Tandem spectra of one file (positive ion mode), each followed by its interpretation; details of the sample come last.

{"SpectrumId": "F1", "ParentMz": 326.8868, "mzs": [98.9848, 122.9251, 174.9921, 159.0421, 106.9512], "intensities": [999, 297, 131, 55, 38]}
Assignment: Likely inorganic or metal-containing ion. (p = 0.80) The spectrum may be mixed. RT = 2666 s Collision energy 30.

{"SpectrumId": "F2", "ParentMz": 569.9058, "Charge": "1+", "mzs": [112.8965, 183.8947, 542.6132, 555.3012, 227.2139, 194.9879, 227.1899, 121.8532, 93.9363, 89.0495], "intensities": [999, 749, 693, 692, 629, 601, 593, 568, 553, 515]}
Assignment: Likely inorganic or metal-containing ion. (p = 0.65). RT = 2706 s Collision energy 30.

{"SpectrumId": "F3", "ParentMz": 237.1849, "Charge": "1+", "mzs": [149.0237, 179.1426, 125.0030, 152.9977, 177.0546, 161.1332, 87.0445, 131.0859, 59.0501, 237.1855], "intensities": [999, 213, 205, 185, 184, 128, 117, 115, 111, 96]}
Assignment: C15H25O2+; most likely C15H24O2 as [M+H]+. No structure assigned. Some main peaks are unassigned, so the spectrum may be mixed. The spectrum may be mixed. RT = 2704 s Collision energy 30.

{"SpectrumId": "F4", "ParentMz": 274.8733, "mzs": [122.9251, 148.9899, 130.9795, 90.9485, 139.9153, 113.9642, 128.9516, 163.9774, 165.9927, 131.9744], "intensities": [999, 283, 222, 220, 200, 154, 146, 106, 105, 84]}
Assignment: Likely inorganic or metal-containing ion. (p = 0.80). RT = 2660 s Collision energy 30.

{"SpectrumId": "F5", "ParentMz": 279.1592, "Charge": "1+", "mzs": [149.0237, 150.0269, 57.0708, 209.0813, 135.9457, 153.9562], "intensities": [999, 81, 68, 45, 32, 30], "annotation": ["C8H5O3+ (loss of C8H18O)", "", "C4H9+", "C11H13O4+ (loss of C5H10)", "", ""]}
Assignment: [M+H]+ of C16H22O4; a weak lead is Dibutyl phthalate, CCCCOC(=O)c1ccccc1C(=O)OCCCC or something close to it. (p = 0.55). RT = 2668 s Collision energy 30.
Structure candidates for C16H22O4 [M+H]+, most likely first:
Dibutyl phthalate, CCCCOC(=O)c1ccccc1C(=O)OCCCC, p=0.55
Diisobutyl phthalate, CC(C)COC(=O)c1ccccc1C(=O)OCC(C)C, p=0.11
something else, p=0.34

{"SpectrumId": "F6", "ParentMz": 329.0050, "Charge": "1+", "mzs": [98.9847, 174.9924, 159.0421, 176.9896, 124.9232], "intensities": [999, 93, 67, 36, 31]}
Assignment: Candidate ion formulas, none certain: C7H11ClN4O7P+ (74% of fragment height). RT = 2662 s Collision energy 30.

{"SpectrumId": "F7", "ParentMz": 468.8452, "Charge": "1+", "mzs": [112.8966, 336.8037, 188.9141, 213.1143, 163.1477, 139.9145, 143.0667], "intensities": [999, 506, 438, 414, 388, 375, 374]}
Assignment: Likely inorganic or metal-containing ion. (p = 0.65). RT = 2662 s Collision energy 30.

{"SpectrumId": "F8", "ParentMz": 279.1592, "Charge": "1+", "mzs": [149.0237, 150.0270, 57.0708, 209.0814, 135.9456], "intensities": [999, 76, 74, 48, 37], "annotation": ["C8H5O3+ (loss of C8H18O)", "", "C4H9+", "C11H13O4+ (loss of C5H10)", ""]}
Assignment: [M+H]+ of C16H22O4; a weak lead is Dibutyl phthalate, CCCCOC(=O)c1ccccc1C(=O)OCCCC or something close to it. Likely class: Benzene and substituted derivatives. (p = 0.55). RT = 2702 s Collision energy 30.
Structure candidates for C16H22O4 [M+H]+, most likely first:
Dibutyl phthalate, CCCCOC(=O)c1ccccc1C(=O)OCCCC, p=0.55
Diisobutyl phthalate, CC(C)COC(=O)c1ccccc1C(=O)OCC(C)C, p=0.11
something else, p=0.34

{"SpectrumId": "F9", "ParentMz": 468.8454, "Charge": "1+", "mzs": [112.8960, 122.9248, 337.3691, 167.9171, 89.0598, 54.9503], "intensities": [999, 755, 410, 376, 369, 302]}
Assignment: Likely inorganic or metal-containing ion. (p = 0.65) The spectrum may be mixed. RT = 2706 s Collision energy 30.

{"SpectrumId": "F10", "ParentMz": 223.0965, "Charge": "1+", "mzs": [149.0237, 177.0550, 89.0605, 87.0449, 107.0710, 101.0966, 150.0271, 151.0969, 207.1597, 133.0864], "intensities": [999, 265, 240, 178, 95, 83, 80, 73, 60, 56], "annotation": ["C8H5O3+ (loss of C4H10O)", "C10H9O3+ (loss of C2H6O)", "C4H9O2+ (loss of C8H6O2)", "C4H7O2+ (loss of C8H8O2)", "C4H11O3+ (loss of C8H4O)", "", "", "", "", ""]}
Assignment: [M+H]+ of C12H14O4, probably Diethyl phthalate, CCOC(=O)c1ccccc1C(=O)OCC. (p = 0.85). RT = 2675 s Collision energy 30.
Structure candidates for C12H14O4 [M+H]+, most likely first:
Diethyl phthalate, CCOC(=O)c1ccccc1C(=O)OCC, p=0.85
something else, p=0.15

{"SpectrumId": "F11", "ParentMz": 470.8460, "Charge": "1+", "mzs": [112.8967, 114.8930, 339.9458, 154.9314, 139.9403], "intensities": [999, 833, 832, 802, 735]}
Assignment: Likely inorganic or metal-containing ion. (p = 0.65). RT = 2632 s Collision energy 30.

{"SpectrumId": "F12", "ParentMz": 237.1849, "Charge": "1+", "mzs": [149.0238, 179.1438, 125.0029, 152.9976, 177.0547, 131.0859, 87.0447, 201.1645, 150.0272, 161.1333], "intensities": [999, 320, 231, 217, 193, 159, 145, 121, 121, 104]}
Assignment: C15H25O2+; most likely C15H24O2 as [M+H]+. No structure assigned. Some main peaks are unassigned, so the spectrum may be mixed. RT = 2669 s Collision energy 30.

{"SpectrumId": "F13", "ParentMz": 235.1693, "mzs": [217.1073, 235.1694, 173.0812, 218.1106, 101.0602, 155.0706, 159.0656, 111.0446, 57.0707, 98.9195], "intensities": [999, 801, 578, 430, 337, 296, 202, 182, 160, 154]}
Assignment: Tentative composition C15H23O2+. This spectrum alone may not be enough to confirm it. Some main peaks are unassigned, so the spectrum may be mixed. RT = 2711 s Collision energy 30.

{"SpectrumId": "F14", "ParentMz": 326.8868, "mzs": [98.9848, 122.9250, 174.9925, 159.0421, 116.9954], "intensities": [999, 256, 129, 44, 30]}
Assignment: Likely inorganic or metal-containing ion. (p = 0.80) The spectrum may be mixed. RT = 2701 s Collision energy 30.

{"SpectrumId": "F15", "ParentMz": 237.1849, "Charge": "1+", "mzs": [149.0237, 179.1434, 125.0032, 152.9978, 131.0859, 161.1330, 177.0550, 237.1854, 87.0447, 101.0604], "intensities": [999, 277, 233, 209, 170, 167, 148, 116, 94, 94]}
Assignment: C15H25O2+; most likely C15H24O2 as [M+H]+. No structure assigned. Some main peaks are unassigned, so the spectrum may be mixed. RT = 2634 s Collision energy 30.

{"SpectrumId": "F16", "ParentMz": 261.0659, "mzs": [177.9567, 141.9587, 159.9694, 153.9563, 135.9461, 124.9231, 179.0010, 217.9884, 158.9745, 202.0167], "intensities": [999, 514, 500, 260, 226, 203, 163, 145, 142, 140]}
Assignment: Unknown. RT = 2714 s Collision energy 30.

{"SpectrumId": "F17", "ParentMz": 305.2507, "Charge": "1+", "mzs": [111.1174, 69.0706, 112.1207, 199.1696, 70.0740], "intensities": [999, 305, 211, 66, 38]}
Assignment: Tentatively 2,2,4-Trimethyl-1,3-pentadienol diisobutyrate, CC(C)C(=O)OCC(C)(C)C(OC(=O)C(C)C)C(C)C (C16H30O4, [M+NH4]+). The selected precursor is its M+1 isotope peak. (p = 0.64). RT = 2726 s Collision energy 30.

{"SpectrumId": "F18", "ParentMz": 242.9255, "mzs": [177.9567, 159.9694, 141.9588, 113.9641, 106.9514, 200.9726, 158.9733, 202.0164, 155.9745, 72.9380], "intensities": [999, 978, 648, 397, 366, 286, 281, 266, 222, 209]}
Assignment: Likely inorganic or metal-containing ion. (p = 0.80) The spectrum may be mixed. RT = 2660 s Collision energy 30.

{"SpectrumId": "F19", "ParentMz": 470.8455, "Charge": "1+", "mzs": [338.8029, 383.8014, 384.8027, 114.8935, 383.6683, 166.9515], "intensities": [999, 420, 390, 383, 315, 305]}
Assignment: Likely inorganic or metal-containing ion. (p = 0.65). RT = 2734 s Collision energy 30.

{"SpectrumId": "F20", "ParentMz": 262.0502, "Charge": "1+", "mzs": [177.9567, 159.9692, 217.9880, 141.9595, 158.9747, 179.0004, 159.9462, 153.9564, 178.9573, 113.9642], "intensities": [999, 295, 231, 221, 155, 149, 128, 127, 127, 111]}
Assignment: Reads as iron adduct ion (FeC9H18O5+). (p = 0.86). RT = 2685 s Collision energy 30.

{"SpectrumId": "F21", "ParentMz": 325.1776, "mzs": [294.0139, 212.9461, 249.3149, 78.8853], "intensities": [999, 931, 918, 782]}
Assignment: Composition C16H30KO4+; not identified further. This ion alone may not settle the call. Some main peaks are unassigned, so the spectrum may be mixed. RT = 2656 s Collision energy 30.

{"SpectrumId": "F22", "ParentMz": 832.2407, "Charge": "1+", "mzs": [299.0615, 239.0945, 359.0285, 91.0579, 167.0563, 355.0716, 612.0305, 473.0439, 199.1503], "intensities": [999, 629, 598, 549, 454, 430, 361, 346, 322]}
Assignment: Likely siloxane background ion. (p = 0.95). RT = 2668 s Collision energy 30.

{"SpectrumId": "F23", "ParentMz": 223.0966, "Charge": "1+", "mzs": [149.0237, 89.0605, 177.0550, 87.0450, 107.0710, 150.0271, 101.0966, 151.0970, 207.1593, 133.0865], "intensities": [999, 254, 245, 181, 120, 101, 89, 81, 76, 62], "annotation": ["C8H5O3+ (loss of C4H10O)", "C4H9O2+ (loss of C8H6O2)", "C10H9O3+ (loss of C2H6O)", "C4H7O2+ (loss of C8H8O2)", "C4H11O3+ (loss of C8H4O)", "", "", "", "", ""]}
Assignment: [M+H]+ of C12H14O4, probably Diethyl phthalate, CCOC(=O)c1ccccc1C(=O)OCC. (p = 0.85). RT = 2714 s Collision energy 30.
Structure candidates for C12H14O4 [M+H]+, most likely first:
Diethyl phthalate, CCOC(=O)c1ccccc1C(=O)OCC, p=0.85
something else, p=0.15

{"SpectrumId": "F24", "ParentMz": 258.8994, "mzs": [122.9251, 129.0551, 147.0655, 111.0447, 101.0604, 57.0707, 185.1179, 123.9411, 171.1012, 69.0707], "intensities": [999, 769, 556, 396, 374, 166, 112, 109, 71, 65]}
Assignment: No confident match or formula. The spectrum may be mixed. RT = 2710 s Collision energy 30.

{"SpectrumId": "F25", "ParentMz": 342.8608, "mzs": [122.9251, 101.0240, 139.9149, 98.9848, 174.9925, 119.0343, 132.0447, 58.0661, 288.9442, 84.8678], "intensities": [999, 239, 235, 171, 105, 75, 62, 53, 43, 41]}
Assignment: Unknown. RT = 2669 s Collision energy 30.

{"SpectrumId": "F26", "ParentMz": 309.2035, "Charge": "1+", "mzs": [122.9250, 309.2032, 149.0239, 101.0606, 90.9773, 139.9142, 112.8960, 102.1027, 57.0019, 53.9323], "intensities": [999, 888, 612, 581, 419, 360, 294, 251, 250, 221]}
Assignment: Composition C16H30NaO4+; not identified further. This ion alone may not settle the call. RT = 2714 s Collision energy 30.

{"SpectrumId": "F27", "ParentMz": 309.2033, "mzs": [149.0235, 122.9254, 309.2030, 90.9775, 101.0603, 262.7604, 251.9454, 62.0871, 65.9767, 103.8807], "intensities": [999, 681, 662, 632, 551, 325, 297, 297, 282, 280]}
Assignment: Tentative composition C16H30NaO4+. This ion alone may not settle the call. Some main peaks are unassigned, so the spectrum may be mixed. RT = 2636 s Collision energy 30.

{"SpectrumId": "F28", "ParentMz": 259.1903, "mzs": [122.9250, 129.0552, 147.0655, 101.0603, 111.0447, 57.0709, 185.1180, 113.0605, 123.9413, 171.1019], "intensities": [999, 853, 700, 493, 434, 227, 149, 123, 119, 73], "annotation": ["", "C6H9O3+ (loss of C8H18O)", "C6H11O4+ (loss of C8H16)", "C5H9O2+ (loss of C9H18O2)", "C6H7O2+ (loss of C8H20O2)", "C4H9+", "C10H17O3+ (loss of C4H10O)", "C6H9O2+ (loss of C8H18O2)", "", "C9H15O3+ (loss of C5H12O)"]}
Assignment: Composition C14H27O4+; not identified further. (p = 1.00) The spectrum may be mixed. RT = 2708 s Collision energy 30.

{"SpectrumId": "F29", "ParentMz": 304.2483, "Charge": "1+", "mzs": [111.1174, 69.0707, 112.1207, 199.1697], "intensities": [999, 269, 84, 74], "annotation": ["C8H15+ (loss of C8H19NO4)", "C5H9+", "", "C12H23O2+ (loss of C4H11NO2)"]}
Assignment: [M+NH4]+ of C16H30O4, probably 2,2,4-Trimethyl-1,3-pentadienol diisobutyrate, CC(C)C(=O)OCC(C)(C)C(OC(=O)C(C)C)C(C)C. (p = 0.87). RT = 2638 s Collision energy 30.
Structure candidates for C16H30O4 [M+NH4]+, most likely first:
2,2,4-Trimethyl-1,3-pentadienol diisobutyrate, CC(C)C(=O)OCC(C)(C)C(OC(=O)C(C)C)C(C)C, p=0.87
(3-butanoyloxy-2,2,4-trimethylpentyl) butanoate, CCCC(=O)OCC(C)(C)C(OC(=O)CCC)C(C)C, p=0.04
something else, p=0.09

{"SpectrumId": "F30", "ParentMz": 279.1591, "Charge": "1+", "mzs": [149.0236, 150.0269, 57.0708, 209.0812, 135.9458, 191.0705, 153.9562], "intensities": [999, 84, 63, 48, 33, 32, 30], "annotation": ["C8H5O3+ (loss of C8H18O)", "", "C4H9+", "C11H13O4+ (loss of C5H10)", "", "", ""]}
Assignment: [M+H]+ of C16H22O4; a weak lead is Dibutyl phthalate, CCCCOC(=O)c1ccccc1C(=O)OCCCC or something close to it. (p = 0.55). RT = 2633 s Collision energy 30.
Structure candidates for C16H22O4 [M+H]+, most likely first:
Dibutyl phthalate, CCCCOC(=O)c1ccccc1C(=O)OCCCC, p=0.55
Diisobutyl phthalate, CC(C)COC(=O)c1ccccc1C(=O)OCC(C)C, p=0.11
something else, p=0.34

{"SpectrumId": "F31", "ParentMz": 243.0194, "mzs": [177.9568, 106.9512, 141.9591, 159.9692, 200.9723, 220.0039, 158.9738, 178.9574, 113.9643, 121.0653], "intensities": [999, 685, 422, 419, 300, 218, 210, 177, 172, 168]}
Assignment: Likely inorganic or metal-containing ion. (p = 0.80) The spectrum may be mixed. RT = 2718 s Collision energy 30.

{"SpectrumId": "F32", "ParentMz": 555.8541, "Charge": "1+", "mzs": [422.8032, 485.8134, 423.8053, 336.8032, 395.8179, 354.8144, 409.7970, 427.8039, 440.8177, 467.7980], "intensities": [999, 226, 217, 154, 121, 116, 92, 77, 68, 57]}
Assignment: Likely inorganic or metal-containing ion. (p = 0.80). RT = 2662 s Collision energy 30.

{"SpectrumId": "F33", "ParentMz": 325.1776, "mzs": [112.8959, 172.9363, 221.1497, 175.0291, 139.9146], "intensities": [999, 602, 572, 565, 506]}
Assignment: Composition C16H30KO4+; not identified further. This ion alone may not settle the call. Some main peaks are unassigned, so the spectrum may be mixed. RT = 2726 s Collision energy 30.

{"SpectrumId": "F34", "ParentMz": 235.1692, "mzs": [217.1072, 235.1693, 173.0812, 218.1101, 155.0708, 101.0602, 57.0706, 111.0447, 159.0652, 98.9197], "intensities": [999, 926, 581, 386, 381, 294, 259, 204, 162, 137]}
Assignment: Tentative composition C15H23O2+. This spectrum alone may not be enough to confirm it. Some main peaks are unassigned, so the spectrum may be mixed. RT = 2632 s Collision energy 30.

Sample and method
Study organism: Reticulitermes speratus
Acquired on: Q Exactive
Sample: organism: Reticulitermes speratus; tissue: King food; isolate: KF_MT548
